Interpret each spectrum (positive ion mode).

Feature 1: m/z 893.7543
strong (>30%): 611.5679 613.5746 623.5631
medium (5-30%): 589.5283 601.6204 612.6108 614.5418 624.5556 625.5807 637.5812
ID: Ion formula C56H102NaO6+; adduct and structure open. A better scan would help confirm this. tR 27.9 min.

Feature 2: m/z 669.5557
strong (>30%): 301.2135 [C18H30NaO2+] 669.5571 [precursor]
medium (5-30%): 147.1166 [C11H15+] 161.1323 [C12H17+] 369.3509 [C27H45+]
weak (<5%): 95.0852 109.1009 135.1168 149.1324 175.1479
ID: Tentatively the lipid CE 18:3 (C45H74O2, [M+Na]+). Confidence 0.55. tR 27.9 min.

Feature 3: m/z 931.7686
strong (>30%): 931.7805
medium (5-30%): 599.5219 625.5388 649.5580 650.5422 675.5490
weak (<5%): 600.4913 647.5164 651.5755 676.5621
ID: Ion formula C59H104NaO6+; adduct and structure open. A better scan would help confirm this. tR 27.9 min.

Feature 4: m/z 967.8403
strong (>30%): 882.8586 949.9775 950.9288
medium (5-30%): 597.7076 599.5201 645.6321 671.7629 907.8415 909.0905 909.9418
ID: Ion formula probably C61H111N2O6+. This ion alone may not settle the call. tR 28.0 min.

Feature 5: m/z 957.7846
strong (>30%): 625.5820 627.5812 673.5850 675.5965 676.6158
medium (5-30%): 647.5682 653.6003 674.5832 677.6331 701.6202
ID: Ion formula C61H106NaO6+; adduct and structure open. A better scan would help confirm this. tR 28.0 min.

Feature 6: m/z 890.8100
strong (>30%): 590.5368 [C34H72NO6+] 591.5581 592.5642 [C38H74NO3+] 593.5532 602.5402 603.5341 [C39H71O4+] 873.7611
medium (5-30%): 589.5216 601.5413 [C36H73O6+] 617.5826
ID: Ion formula probably C56H108NO6+. A better scan would help confirm this. Confidence 0.66. tR 28.0 min.

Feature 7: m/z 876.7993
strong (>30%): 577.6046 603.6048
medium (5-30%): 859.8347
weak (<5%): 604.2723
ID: Ion formula C55H106NO6+; adduct and structure open. A better scan would help confirm this. tR 28.0 min.

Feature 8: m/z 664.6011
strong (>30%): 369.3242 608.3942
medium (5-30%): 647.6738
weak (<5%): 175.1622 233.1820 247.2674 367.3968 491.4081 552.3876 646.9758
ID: Ion formula probably C45H78NO2+. A better scan would help confirm this. Much of the strong signal is not assigned to this ion. tR 28.0 min.

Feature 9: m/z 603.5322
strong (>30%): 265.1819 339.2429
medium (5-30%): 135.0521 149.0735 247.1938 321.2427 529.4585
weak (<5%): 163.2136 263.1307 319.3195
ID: Ion formula probably C39H71O4+. A better scan would help confirm this. tR 28.1 min.

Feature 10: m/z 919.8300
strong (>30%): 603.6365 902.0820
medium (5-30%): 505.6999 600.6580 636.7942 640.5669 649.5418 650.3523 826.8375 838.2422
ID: Ion formula probably C57H109N2O6+. What was isolated is the M+2 isotope of that ion. tR 28.1 min.

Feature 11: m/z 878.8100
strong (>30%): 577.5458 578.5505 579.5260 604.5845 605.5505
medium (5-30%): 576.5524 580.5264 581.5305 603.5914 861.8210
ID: Ion formula probably C55H108NO6+. A better scan would help confirm this. tR 28.2 min.

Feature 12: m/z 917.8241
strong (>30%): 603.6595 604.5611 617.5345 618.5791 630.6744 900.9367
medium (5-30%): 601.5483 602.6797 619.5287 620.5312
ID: Ion formula probably C57H109N2O6+. This ion alone may not settle the call. tR 28.2 min.

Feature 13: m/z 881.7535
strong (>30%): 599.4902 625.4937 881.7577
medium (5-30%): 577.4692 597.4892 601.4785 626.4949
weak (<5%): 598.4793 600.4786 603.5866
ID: Ion formula C55H102NaO6+; adduct and structure open. A better scan would help confirm this. tR 28.2 min.

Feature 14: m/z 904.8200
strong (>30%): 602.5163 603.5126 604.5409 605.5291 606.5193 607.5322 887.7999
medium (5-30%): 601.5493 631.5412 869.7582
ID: Ion formula probably C57H108NO6+. What was isolated is the M+2 isotope of that ion. tR 28.3 min.

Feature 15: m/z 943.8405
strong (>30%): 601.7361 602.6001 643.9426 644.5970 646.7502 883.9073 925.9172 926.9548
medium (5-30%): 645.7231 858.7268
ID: Ion formula probably C59H111N2O6+. This ion alone may not settle the call. tR 28.3 min.

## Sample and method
Source: Homo sapiens
MS platform: LTQ Velos ETD
Study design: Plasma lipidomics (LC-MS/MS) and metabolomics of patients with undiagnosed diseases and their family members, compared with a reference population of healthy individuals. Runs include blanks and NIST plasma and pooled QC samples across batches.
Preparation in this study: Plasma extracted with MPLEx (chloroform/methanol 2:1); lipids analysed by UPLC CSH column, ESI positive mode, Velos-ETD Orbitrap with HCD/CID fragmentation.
Material: blood plasma
Clinical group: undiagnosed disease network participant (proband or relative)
Method: LC-MS/MS lipidomics, positive mode
Project: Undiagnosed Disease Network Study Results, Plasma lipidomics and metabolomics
